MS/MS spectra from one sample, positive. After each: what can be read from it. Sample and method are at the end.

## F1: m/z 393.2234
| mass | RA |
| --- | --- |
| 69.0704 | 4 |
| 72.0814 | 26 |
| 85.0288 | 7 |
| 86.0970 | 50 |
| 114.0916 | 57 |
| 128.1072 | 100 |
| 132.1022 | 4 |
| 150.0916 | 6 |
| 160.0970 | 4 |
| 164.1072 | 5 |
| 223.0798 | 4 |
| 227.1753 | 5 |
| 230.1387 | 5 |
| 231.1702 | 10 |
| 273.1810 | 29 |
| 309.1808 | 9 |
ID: Ion C17H33N2O8+, likely [M+H]+ of C17H32N2O8; structure open. Likely class: Carboxylic acids and derivatives. Estimated probability 0.87. Retention time: 2.0 min.
Annotated peaks: 72.0814 C4H10N+; 85.0288 C4H5O2+; 86.0970 C5H12N+; 114.0916 C6H12NO+; 128.1072 C7H14NO+; 150.0916 C9H12NO+; 164.1072 C10H14NO+; 227.1753 C12H23N2O2+; 230.1387 C11H20NO4+; 231.1702 C11H23N2O3+; 273.1810 C13H25N2O4+; 309.1808 C16H25N2O4+ (loss of CH8O4)

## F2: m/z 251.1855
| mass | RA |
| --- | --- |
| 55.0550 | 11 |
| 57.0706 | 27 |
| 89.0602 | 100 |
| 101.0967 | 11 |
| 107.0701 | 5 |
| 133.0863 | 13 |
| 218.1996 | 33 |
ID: [M+H]+ of C12H26O5, probably Tetraethyleneglycol monobutyl ether, CCCCOCCOCCOCCOCCO. Likely class: Organooxygen compounds. Estimated probability 0.79. Retention time: 2.8 min.
Structure candidates for C12H26O5 [M+H]+, most likely first: Tetraethyleneglycol monobutyl ether, CCCCOCCOCCOCCOCCO, p=0.79; something else, p=0.21
Annotated peaks: 55.0550 C4H7+; 57.0706 C4H9+; 89.0602 C4H9O2+; 101.0967 C6H13O+; 107.0701 C4H11O3+; 133.0863 C6H13O3+

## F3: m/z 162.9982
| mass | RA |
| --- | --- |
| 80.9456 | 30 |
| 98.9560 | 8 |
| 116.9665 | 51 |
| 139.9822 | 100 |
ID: Likely inorganic or metal-containing ion. Estimated probability 0.80. Retention time: 2.3 min.

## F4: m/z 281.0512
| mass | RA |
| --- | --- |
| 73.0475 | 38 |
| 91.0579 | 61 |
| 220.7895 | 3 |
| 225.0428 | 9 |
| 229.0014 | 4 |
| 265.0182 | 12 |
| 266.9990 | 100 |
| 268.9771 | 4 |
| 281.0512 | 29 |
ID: Likely siloxane background ion. Estimated probability 0.95. Retention time: 2.3 min.

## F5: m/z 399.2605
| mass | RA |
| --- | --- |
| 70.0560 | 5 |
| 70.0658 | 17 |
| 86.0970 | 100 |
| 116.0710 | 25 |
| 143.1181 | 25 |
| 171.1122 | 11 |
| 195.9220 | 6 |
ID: Tentatively Ile-Gly-Leu-Pro, CCC(C)C(N)C(=O)NCC(=O)NC(CC(C)C)C(=O)N1CCCC1C(=O)O or a related isomer (C19H34N4O5, [M+H]+). Estimated probability 0.52. Retention time: 2.1 min.
Annotated peaks: 70.0658 C4H8N+; 86.0970 C5H12N+; 116.0710 C5H10NO2+; 143.1181 C7H15N2O+

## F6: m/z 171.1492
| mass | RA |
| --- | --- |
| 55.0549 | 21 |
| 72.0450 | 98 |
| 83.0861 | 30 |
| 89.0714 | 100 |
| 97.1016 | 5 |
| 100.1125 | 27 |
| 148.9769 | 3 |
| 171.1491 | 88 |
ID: Ion C9H19N2O+, likely [M+H]+ of C9H18N2O; structure open. Estimated probability 0.89. Retention time: 2.7 min.
Structure candidates for C9H18N2O [M+H]+, most likely first: 3-Cyclohexyl-1,1-dimethylurea, CN(C)C(=O)NC1CCCCC1, p=0.28; something else, p=0.72
Annotated peaks: 55.0549 C4H7+; 72.0450 C3H6NO+ (loss of C6H13N); 83.0861 C6H11+ (loss of C3H8N2O); 89.0714 C3H9N2O+ (loss of C6H10); 97.1016 C7H13+ (loss of C2H6N2O); 100.1125 C6H14N+ (loss of C3H5NO); 171.1491 C9H19N2O+ (precursor)

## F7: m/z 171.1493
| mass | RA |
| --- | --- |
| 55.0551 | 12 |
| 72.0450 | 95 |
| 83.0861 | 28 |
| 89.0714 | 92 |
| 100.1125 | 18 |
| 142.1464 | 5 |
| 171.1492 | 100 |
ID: Ion C9H19N2O+, likely [M+H]+ of C9H18N2O; structure open. Estimated probability 0.90. Retention time: 2.0 min.
Structure candidates for C9H18N2O [M+H]+, most likely first: 3-Cyclohexyl-1,1-dimethylurea, CN(C)C(=O)NC1CCCCC1, p=0.28; something else, p=0.72
Annotated peaks: 55.0551 C4H7+; 72.0450 C3H6NO+ (loss of C6H13N); 83.0861 C6H11+ (loss of C3H8N2O); 89.0714 C3H9N2O+ (loss of C6H10); 100.1125 C6H14N+ (loss of C3H5NO); 171.1492 C9H19N2O+ (precursor)

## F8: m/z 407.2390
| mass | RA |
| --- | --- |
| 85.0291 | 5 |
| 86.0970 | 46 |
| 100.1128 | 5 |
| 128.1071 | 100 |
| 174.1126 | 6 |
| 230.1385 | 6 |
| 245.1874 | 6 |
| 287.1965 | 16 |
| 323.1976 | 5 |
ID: Candidate ion formulas, none certain: C18H35N2O8+ 0.81. Assuming C18H35N2O8+: peaks explained: 323.1976 C17H27N2O4+, 287.1965 C14H27N2O4+, 245.1874 C12H25N2O3+, 230.1385 C11H20NO4+, 174.1126 C8H16NO3+, 128.1071 C7H14NO+, 100.1128 C6H14N+, 86.0970 C5H12N+, 85.0291 C4H5O2+. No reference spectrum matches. Retention time: 2.5 min.

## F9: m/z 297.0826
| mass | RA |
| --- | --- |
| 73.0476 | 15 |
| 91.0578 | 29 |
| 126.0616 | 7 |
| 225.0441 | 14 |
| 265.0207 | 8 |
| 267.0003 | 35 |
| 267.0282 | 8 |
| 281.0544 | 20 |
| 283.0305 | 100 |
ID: Likely iron adduct ion: FeC10H25O4S+. Estimated probability 0.68. Retention time: 2.2 min.

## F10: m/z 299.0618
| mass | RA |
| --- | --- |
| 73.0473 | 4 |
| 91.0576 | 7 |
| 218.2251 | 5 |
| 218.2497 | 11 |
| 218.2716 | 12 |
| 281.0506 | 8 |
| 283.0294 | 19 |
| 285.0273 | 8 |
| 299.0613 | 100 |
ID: Likely metal adduct ion. Estimated probability 0.52. Retention time: 2.1 min.

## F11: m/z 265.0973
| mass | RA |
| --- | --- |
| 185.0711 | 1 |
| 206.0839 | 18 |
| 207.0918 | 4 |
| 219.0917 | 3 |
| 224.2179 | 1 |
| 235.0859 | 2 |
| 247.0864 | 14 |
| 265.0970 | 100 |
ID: [M+H]+ of C16H12N2O2, probably Perlolyrine, OCc1ccc(-c2nccc3c2[nH]c2ccccc23)o1. Estimated probability 0.73. Retention time: 2.5 min.
Structure candidates for C16H12N2O2 [M+H]+, most likely first: Perlolyrine, OCc1ccc(-c2nccc3c2[nH]c2ccccc23)o1, p=0.73; something else, p=0.27
Annotated peaks: 185.0711 C11H9N2O+ (loss of C5H4O); 206.0839 C14H10N2+•; 207.0918 C14H11N2+ (loss of C2H2O2); 219.0917 C15H11N2+ (loss of CH2O2); 247.0864 C16H11N2O+ (loss of H2O); 265.0970 C16H13N2O2+ (precursor)

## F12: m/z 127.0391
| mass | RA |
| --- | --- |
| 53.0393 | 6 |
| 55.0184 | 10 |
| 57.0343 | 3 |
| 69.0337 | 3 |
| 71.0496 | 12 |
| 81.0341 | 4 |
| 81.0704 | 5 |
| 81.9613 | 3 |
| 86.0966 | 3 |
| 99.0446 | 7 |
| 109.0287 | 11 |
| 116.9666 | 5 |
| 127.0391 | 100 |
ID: Neutral losses: H2O to 109.0287, CO to 99.0446, CH2O2 to 81.0341, C2H2O3 to 53.0393. Small ions: 109.0287 C6H5O2+, 99.0446 C5H7O2+, 81.0341 C5H5O+, 71.0496 C4H7O+, 69.0337 C4H5O+, 55.0184 C3H3O+. Formula: undetermined. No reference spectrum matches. Retention time: 2.8 min.

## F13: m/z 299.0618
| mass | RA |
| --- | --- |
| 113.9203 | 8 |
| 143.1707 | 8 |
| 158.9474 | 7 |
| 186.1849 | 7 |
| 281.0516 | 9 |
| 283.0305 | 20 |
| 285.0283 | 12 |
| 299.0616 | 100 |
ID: Ion formula probably C12H16N2O3PS+. A better scan would help confirm this. Retention time: 2.8 min.

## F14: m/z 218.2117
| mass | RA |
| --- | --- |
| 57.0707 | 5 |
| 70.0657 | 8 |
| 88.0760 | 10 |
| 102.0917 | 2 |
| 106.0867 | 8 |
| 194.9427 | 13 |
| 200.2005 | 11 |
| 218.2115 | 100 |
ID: Ion formula C12H28NO2+; adduct and structure open. Likely class: Organonitrogen compounds. Estimated probability 1.00. Retention time: 2.3 min.
Annotated peaks: 57.0707 C4H9+; 70.0657 C4H8N+; 88.0760 C4H10NO+; 102.0917 C5H12NO+; 106.0867 C4H12NO2+; 200.2005 C12H26NO+ (loss of H2O); 218.2115 C12H28NO2+ (precursor)

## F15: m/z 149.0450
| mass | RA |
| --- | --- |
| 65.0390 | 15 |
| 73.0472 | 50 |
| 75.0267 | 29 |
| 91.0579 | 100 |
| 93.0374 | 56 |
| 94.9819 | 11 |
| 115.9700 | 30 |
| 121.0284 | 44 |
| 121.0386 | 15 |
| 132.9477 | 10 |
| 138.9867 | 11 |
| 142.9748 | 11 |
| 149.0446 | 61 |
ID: Formula: undetermined. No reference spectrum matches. Retention time: 2.4 min.

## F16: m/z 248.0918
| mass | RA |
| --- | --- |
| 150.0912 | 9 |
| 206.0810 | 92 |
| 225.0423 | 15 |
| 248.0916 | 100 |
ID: Ion formula probably C13H14NO4+. Estimated probability 0.51. Retention time: 2.6 min.
Annotated peaks: 150.0912 C9H12NO+ (loss of C4H2O3); 206.0810 C11H12NO3+ (loss of C2H2O); 248.0916 C13H14NO4+ (precursor)

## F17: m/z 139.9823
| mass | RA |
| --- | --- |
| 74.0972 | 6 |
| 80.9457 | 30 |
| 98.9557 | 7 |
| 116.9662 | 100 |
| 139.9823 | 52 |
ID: Likely inorganic or metal-containing ion. Estimated probability 0.80. Retention time: 2.3 min.

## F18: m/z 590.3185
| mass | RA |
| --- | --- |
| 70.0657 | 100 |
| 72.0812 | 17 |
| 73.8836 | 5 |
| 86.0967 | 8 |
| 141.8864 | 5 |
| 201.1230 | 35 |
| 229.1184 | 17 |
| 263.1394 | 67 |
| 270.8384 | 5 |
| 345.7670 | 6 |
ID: Tentatively CC(C)CC(N)C(=O)NC(C(=O)NC(Cc1ccccc1)C(=O)N1CCCC1C(=O)NC(CC(=O)O)C(=O)O)C(C)C or a related isomer (C29H43N5O8, [M+H]+). Estimated probability 0.51. Retention time: 2.8 min.
Annotated peaks: 70.0657 C4H8N+; 72.0812 C4H10N+; 86.0967 C5H12N+; 229.1184 C10H17N2O4+; 263.1394 C14H19N2O3+

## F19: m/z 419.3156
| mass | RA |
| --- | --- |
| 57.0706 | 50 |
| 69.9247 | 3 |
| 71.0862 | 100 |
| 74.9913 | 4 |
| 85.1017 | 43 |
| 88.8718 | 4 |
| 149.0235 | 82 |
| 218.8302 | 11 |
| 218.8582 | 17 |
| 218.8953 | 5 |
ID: Ion C26H43O4+, likely [M+H]+ of C26H42O4; structure open. Likely class: Benzene and substituted derivatives. Estimated probability 0.96. Retention time: 2.7 min.
Structure candidates for C26H42O4 [M+H]+, most likely first: Diisononyl phthalate, CC(C)CCCCCCOC(=O)c1ccccc1C(=O)OCCCCCCC(C)C, p=0.30; Bis(3,5,5-trimethylhexyl) phthalate, CC(CCOC(=O)c1ccccc1C(=O)OCCC(C)CC(C)(C)C)CC(C)(C)C, p=0.05; bis(2,4-dimethylheptyl) benzene-1,2-dicarboxylate, CCCC(C)CC(C)COC(=O)c1ccccc1C(=O)OCC(C)CC(C)CCC, p=0.03; something else, p=0.62
Annotated peaks: 57.0706 C4H9+; 71.0862 C5H11+; 85.1017 C6H13+; 149.0235 C8H5O3+

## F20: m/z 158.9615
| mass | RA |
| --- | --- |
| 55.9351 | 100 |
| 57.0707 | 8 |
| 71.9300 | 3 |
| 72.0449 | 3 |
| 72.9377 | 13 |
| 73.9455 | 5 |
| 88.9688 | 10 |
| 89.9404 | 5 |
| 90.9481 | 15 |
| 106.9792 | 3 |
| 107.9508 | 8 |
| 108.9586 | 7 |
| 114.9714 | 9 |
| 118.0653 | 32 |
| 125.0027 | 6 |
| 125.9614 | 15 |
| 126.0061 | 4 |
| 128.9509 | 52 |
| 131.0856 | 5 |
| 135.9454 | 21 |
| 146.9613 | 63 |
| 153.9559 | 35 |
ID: Likely inorganic or metal-containing ion. Estimated probability 0.80. Retention time: 2.0 min.

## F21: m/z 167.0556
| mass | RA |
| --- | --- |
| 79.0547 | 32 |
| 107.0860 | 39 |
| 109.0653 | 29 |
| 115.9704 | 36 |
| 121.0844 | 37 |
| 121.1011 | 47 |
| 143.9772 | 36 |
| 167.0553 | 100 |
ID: Likely inorganic or metal-containing ion. A better scan would help confirm this. Estimated probability 0.78. Retention time: 2.1 min.

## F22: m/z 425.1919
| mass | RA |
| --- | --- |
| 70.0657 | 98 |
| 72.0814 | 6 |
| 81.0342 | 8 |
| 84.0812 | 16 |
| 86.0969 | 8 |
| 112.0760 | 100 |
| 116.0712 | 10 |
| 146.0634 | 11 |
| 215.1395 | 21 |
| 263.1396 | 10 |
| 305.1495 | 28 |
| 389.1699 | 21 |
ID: Ion C20H29N2O8+, likely [M+H]+ of C20H28N2O8; structure open. Estimated probability 0.74. Retention time: 2.2 min.
Structure candidates for C20H28N2O8 [M+H]+, most likely first: O=C(O)C(Cc1ccccc1)NC(=O)C1CCCN1CC1(O)OC(CO)C(O)C1O (in silico), p=0.12; O=C(O)C(Cc1ccccc1)NC(=O)C1CCCN1C1OC(CO)C(O)C(O)C1O (in silico), p=0.04; something else, p=0.84
Annotated peaks: 70.0657 C4H8N+; 72.0814 C4H10N+; 81.0342 C5H5O+; 84.0812 C5H10N+; 86.0969 C5H12N+; 112.0760 C6H10NO+; 116.0712 C5H10NO2+; 215.1395 C10H19N2O3+; 263.1396 C14H19N2O3+; 305.1495 C16H21N2O4+

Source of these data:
Listed for the study as a whole: Botrytis cinerea, Bacillus subtilis
MS platform: Q Exactive HF
This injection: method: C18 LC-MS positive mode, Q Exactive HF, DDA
Study: Botrytis-Bacillus - Interaction
